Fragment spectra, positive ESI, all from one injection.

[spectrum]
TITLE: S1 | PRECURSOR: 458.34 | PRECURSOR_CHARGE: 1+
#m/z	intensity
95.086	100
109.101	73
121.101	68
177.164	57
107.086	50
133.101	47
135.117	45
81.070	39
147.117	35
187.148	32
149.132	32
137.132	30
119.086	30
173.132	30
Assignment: Low-mass fragments fit 173.132 C13H17+, 149.132 C11H17+, 147.117 C11H15+, 137.132 C10H17+, 119.086 C9H11+, 109.101 C8H13+, 107.086 C8H11+, 95.086 C7H11+, 81.070 C6H9+. It comes off at 5.7 min.

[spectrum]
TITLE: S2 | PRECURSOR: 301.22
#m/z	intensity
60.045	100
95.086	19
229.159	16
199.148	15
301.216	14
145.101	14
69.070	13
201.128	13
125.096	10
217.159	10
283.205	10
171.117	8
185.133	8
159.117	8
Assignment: Low-mass fragments fit 125.096 C8H13O+, 95.086 C7H11+, 69.070 C5H9+. It comes off at 5.5 min.

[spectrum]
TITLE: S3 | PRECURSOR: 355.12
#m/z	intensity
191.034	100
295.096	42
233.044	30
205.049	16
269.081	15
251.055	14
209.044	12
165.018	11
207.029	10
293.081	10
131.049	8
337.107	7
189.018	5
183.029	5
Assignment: Reads as metal adduct ion. It comes off at 5.5 min.

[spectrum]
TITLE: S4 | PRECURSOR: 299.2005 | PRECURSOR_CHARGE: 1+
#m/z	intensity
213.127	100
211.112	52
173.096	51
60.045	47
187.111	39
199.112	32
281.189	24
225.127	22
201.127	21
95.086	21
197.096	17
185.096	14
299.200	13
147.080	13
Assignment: Low-mass fragments fit 95.086 C7H11+, 60.045 C2H6NO+. It comes off at 5.5 min.

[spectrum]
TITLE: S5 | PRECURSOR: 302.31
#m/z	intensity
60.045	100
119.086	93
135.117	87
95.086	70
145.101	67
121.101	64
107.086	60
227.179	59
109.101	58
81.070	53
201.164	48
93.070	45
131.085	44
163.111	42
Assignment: Low-mass fragments fit 95.086 C7H11+, 93.070 C7H9+, 81.070 C6H9+, 60.045 C2H6NO+. It comes off at 5.5 min.

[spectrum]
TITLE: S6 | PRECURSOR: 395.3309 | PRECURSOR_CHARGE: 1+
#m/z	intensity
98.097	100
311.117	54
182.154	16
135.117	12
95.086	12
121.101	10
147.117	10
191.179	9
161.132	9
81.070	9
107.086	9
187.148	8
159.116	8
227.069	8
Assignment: Low-mass fragments fit 161.132 C12H17+, 147.117 C11H15+, 107.086 C8H11+, 98.097 C6H12N+, 95.086 C7H11+, 81.070 C6H9+. It comes off at 5.7 min.

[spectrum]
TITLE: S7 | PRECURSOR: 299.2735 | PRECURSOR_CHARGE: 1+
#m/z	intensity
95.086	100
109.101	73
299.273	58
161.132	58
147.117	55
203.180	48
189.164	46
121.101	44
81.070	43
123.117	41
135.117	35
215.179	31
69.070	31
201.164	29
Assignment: Low-mass fragments fit 161.132 C12H17+, 147.117 C11H15+, 123.117 C9H15+, 109.101 C8H13+, 95.086 C7H11+, 81.070 C6H9+, 69.070 C5H9+. It comes off at 5.5 min.

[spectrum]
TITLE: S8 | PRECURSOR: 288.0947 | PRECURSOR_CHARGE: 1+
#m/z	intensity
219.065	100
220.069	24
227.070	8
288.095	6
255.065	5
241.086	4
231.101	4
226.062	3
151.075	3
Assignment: Ion formula probably C16H15O5+. What was isolated is the M+1 isotope of that ion. It comes off at 5.4 min.

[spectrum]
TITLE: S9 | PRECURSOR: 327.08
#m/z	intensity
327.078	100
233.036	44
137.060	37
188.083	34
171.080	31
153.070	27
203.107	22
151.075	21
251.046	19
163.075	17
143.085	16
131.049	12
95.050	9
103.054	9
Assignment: Probably not a sample metabolite as such: calcium adduct ion, CaC11H19N4O3S+. It comes off at 5.5 min.

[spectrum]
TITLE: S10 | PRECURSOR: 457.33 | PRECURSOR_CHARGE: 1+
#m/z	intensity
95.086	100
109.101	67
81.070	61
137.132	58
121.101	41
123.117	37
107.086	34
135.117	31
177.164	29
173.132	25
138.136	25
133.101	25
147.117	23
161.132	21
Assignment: Low-mass fragments fit 173.132 C13H17+, 161.132 C12H17+, 147.117 C11H15+, 137.132 C10H17+, 123.117 C9H15+, 109.101 C8H13+, 107.086 C8H11+, 95.086 C7H11+, 81.070 C6H9+. It comes off at 5.7 min.

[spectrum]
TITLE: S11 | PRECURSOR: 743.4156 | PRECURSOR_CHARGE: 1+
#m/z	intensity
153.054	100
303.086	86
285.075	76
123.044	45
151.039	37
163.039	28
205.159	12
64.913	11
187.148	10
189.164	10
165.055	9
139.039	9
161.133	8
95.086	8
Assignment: Low-mass fragments fit 161.133 C12H17+, 153.054 C8H9O3+, 139.039 C7H7O3+, 123.044 C7H7O2+, 95.086 C7H11+. It comes off at 5.6 min.

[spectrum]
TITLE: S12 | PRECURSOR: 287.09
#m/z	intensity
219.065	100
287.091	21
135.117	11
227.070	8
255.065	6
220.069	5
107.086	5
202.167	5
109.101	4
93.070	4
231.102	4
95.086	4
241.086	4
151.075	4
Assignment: Low-mass fragments fit 107.086 C8H11+. It comes off at 5.4 min.

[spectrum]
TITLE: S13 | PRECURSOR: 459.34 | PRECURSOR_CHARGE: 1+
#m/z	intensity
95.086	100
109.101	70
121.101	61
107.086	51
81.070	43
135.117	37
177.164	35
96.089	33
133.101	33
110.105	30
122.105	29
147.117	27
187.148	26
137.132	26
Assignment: Low-mass fragments fit 147.117 C11H15+, 137.132 C10H17+, 109.101 C8H13+, 107.086 C8H11+, 95.086 C7H11+, 81.070 C6H9+. It comes off at 5.7 min.

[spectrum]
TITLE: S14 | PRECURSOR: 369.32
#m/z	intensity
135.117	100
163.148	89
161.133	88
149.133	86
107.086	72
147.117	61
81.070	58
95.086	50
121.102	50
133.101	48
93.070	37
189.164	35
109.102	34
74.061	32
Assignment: Low-mass fragments fit 163.148 C12H19+, 161.133 C12H17+, 149.133 C11H17+, 147.117 C11H15+, 109.102 C8H13+, 107.086 C8H11+, 95.086 C7H11+, 93.070 C7H9+, 81.070 C6H9+, 74.061 C3H8NO+. It comes off at 5.7 min.

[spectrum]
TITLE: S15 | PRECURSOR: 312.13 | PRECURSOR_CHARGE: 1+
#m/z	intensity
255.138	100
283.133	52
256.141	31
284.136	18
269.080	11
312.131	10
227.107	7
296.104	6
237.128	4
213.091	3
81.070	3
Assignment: Ion formula probably C19H19O4+. What was isolated is the M+1 isotope of that ion. It comes off at 5.4 min.

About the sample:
Sample origin: Euphorbiaceae
Acquired on: Q-Exactive Plus
Preparation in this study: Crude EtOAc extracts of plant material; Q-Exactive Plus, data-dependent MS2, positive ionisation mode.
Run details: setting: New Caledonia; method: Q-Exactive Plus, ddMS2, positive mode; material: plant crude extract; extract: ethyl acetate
Study: New Caledonian Euphorbiaceae part1
Accession: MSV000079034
